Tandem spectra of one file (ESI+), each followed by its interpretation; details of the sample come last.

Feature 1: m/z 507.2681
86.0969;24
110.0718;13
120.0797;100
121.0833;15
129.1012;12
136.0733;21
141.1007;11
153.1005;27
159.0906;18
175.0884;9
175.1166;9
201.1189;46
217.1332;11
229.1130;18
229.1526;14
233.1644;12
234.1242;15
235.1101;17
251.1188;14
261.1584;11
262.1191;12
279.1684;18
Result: Low-mass fragments fit 159.0906 C10H11N2+. Often a marker: 159.0906 (tryptophan immonium); isomers are possible. It comes off at 3.8 min.

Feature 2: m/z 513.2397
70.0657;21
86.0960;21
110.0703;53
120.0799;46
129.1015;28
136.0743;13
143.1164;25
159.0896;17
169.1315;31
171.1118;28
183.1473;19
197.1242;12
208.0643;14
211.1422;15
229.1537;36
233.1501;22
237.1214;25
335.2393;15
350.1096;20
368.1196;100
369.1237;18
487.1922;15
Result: Low-mass fragments fit 129.1015 C6H13N2O+, 110.0703 C5H8N3+, 86.0960 C5H12N+. Often a marker: 110.0703 (histidine immonium), 86.0960 (leucine or isoleucine immonium); isomers are possible. It comes off at 3.8 min.

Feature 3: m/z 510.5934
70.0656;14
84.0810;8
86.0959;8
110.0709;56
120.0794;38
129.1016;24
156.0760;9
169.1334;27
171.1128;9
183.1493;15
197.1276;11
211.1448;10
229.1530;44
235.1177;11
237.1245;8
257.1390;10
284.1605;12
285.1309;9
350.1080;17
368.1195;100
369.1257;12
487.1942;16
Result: Low-mass fragments fit 129.1016 C6H13N2O+, 86.0959 C5H12N+, 84.0810 C5H10N+. It comes off at 3.8 min.

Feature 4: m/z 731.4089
86.0971;18
101.0709;19 [C4H9N2O+]
215.1381;88 [C10H19N2O3+]
216.1422;13
242.1493;74 [C11H20N3O3+]
248.1369;17 [C13H18N3O2+]
259.1750;31 [C11H23N4O3+]
276.1333;21 [C14H18N3O3+]
299.1715;17 [C14H19N8+]
330.1440;12
344.2000;19
362.2047;46
370.2085;91
371.2093;21
387.1681;21 [C24H23N2O3+]
472.2531;40
489.2820;43
490.2823;15
500.2509;13
517.2773;100 [C29H41O8+]
518.2789;36
731.4058;32 [precursor]
Result: Ion C35H55N8O9+, likely [M+H]+ of C35H54N8O9; structure open. Class: Polypeptides. It comes off at 3.9 min.

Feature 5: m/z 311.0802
92.0495;7 [C6H6N+ from *c1ccc(N)cc1]
108.0436;27 [C6H6NO+]
109.0472;2
127.0494;4 [C5H7N2O2+]
141.0505;4
154.0601;11 [C6H8N3O2+ from *Nc1cc(OC)nc(OC)n1]
155.0673;8
156.0105;32 [C6H6NO2S+ from *S(=O)(=O)c1ccc(N)cc1]
156.0756;100 [C6H10N3O2+ from *Nc1cc(OC)nc(OC)n1]
157.0142;2
157.0466;3
157.0773;6
173.0570;7
218.0225;7 [C6H8N3O4S+ from *S(=O)(=O)Nc1cc(OC)nc(OC)n1]
230.0781;3
245.1024;11 [C12H13N4O2+ loss of H2O2S]
311.0804;18 [precursor]
Result: [M+H]+ of C12H14N4O4S, probably Sulfadimethoxine, COc1cc(NS(=O)(=O)c2ccc(N)cc2)nc(OC)n1. Class: Benzene and substituted derivatives. It comes off at 3.9 min.
Chance of each structure for C12H14N4O4S [M+H]+: 0.79 Sulfadimethoxine, COc1cc(NS(=O)(=O)c2ccc(N)cc2)nc(OC)n1; 0.09 sulphamoprine, COc1cc(OC)nc(NS(=O)(=O)c2ccc(N)cc2)n1; 0.05 Sulfadoxine, COc1ncnc(NS(=O)(=O)c2ccc(N)cc2)c1OC; 0.07 none of these

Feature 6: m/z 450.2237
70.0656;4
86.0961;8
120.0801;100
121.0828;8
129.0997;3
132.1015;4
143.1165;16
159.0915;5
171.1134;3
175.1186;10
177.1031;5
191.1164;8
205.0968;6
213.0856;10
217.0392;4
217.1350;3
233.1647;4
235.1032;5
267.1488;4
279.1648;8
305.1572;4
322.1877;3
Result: Low-mass fragments fit 86.0961 C5H12N+. It comes off at 3.9 min.

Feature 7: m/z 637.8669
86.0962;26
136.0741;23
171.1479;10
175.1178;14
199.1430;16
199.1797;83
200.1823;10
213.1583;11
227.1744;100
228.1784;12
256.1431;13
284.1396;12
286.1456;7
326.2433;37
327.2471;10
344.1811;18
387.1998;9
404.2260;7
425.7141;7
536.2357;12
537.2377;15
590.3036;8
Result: Low-mass fragments fit 86.0962 C5H12N+. Often a marker: 86.0962 (leucine or isoleucine immonium); isomers are possible. It comes off at 3.9 min.

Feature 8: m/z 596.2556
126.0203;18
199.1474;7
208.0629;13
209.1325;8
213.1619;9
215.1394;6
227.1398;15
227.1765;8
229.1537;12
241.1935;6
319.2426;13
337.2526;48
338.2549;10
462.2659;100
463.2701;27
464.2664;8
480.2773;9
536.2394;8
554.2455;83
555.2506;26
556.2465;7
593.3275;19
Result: Ion C26H46NO10S2+, likely [M+H]+ of C26H45NO10S2; structure open. It comes off at 3.9 min.

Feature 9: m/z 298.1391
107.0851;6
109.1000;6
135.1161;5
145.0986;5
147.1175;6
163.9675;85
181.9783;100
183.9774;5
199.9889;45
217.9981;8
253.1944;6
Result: Low-mass fragments fit 109.1000 C8H13+, 107.0851 C8H11+. It comes off at 4.0 min.

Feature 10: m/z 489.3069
70.0657;5
86.0960;29 [C5H12N+]
120.0800;91
121.0842;12
132.0998;3
183.1463;4
185.1679;4
199.1847;3
217.1322;30 [C13H17N2O+]
218.1381;7
219.1456;6
231.1692;28 [C11H23N2O3+]
232.1764;3
233.1640;100 [C14H21N2O+]
234.1678;9
245.1277;18 [C14H17N2O2+]
245.1847;5 [C12H25N2O3+]
247.1419;3
261.1593;48 [C15H21N2O2+]
262.1608;5
279.1748;4
374.2452;3
Result: Ion C26H41N4O5+, likely [M+H]+ of C26H40N4O5; structure open. It comes off at 4.1 min.

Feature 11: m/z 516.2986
126.0210;90 [C2H8NO3S+]
159.1159;20 [C12H15+]
161.1310;14 [C12H17+]
199.1469;14 [C15H19+]
208.0622;16 [C7H14NO4S+]
227.1429;17
307.2426;14 [C20H35S+]
317.2253;21 [C24H29+]
319.2412;10 [C24H31+]
325.2523;13
335.2366;100
336.2400;22
337.2505;20 [C24H33O+]
353.2466;60
354.2499;14
371.2591;22 [C21H39O3S+]
460.2512;41
461.2540;11
462.2666;23 [C26H40NO4S+ loss of 3 H2O]
478.2631;41
479.2658;13
496.2715;24
Result: Likely Taurocholic acid, CC(CCC(=O)NCCS(=O)(=O)O)C1CCC2C3C(O)CC4CC(O)CCC4(C)C3CC(O)C12C or a close isomer (C26H45NO7S, [M+H]+). Class: Steroids and steroid derivatives. It comes off at 4.1 min.
Chance of each structure for C26H45NO7S [M+H]+: 0.06 Taurocholic acid, CC(CCC(=O)NCCS(=O)(=O)O)C1CCC2C3C(O)CC4CC(O)CCC4(C)C3CC(O)C12C; 0.06 CC(CCC(=O)NCCS(=O)(=O)O)C1CCC2C3(O)CCC4CC(O)CCC4(C)C3CC(O)C12C; 0.06 CC(CCC(=O)O)C1CCC2C3C(O)CC4CC(O)CC(S(=O)(=O)CCN)C4(C)C3CC(O)C12C; 0.82 none of these

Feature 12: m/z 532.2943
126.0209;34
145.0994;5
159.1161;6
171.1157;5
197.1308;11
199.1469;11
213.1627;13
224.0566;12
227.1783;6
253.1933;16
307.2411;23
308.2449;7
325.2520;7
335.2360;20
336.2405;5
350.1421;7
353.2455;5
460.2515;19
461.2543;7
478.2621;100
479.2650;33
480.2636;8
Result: Ion C26H46NO8S+, likely [M+H]+ of C26H45NO8S; structure open. It comes off at 4.1 min.

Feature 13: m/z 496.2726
126.0205;100 [C2H8NO3S+]
133.1012;11 [C10H13+]
143.0825;10
145.1014;12
147.1161;16 [C11H15+]
157.1006;12 [C12H13+]
161.1313;15 [C12H17+]
173.1311;16 [C13H17+]
199.1486;17
208.0633;14 [C7H14NO4S+]
211.1478;11 [C16H19+]
213.1624;18 [C16H21+]
225.1644;12
253.1940;11 [C19H25+]
293.2248;11 [C22H29+]
307.2410;13 [C23H31+]
325.2521;12
335.2354;52 [C24H31O+]
336.2390;12
353.2462;28 [C24H33O2+]
460.2478;19 [C26H38NO4S+ loss of 2 H2O]
478.2624;35
Result: Ion C26H42NO6S+, likely [M+H]+ of C26H41NO6S; structure open. Class: Steroids and steroid derivatives. It comes off at 4.1 min.

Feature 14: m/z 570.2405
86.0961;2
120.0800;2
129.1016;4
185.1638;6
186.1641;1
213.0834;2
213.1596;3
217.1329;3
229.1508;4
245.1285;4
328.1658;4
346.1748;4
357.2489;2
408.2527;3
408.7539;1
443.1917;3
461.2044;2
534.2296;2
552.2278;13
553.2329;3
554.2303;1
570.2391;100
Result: Mass differences fit H2O to 552.2278. Low-mass fragments fit 129.1016 C6H13N2O+, 86.0961 C5H12N+. Often a marker: 86.0961 (leucine or isoleucine immonium); isomers are possible. Candidate ion formulas, none certain: C27H35F3N3O7+ (88% of fragment height). It comes off at 4.1 min.

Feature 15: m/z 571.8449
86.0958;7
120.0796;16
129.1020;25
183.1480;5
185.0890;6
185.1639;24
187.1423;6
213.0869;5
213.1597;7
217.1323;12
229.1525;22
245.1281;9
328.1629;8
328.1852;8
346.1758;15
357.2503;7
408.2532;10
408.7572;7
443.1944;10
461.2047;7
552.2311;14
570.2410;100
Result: Low-mass fragments fit 129.1020 C6H13N2O+, 86.0958 C5H12N+. It comes off at 4.1 min.

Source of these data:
Source: Mus musculus
Mass spectrometer: impact
Method: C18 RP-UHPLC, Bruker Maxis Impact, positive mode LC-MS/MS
Tags: GNPS, Metabolomics, mus musculus
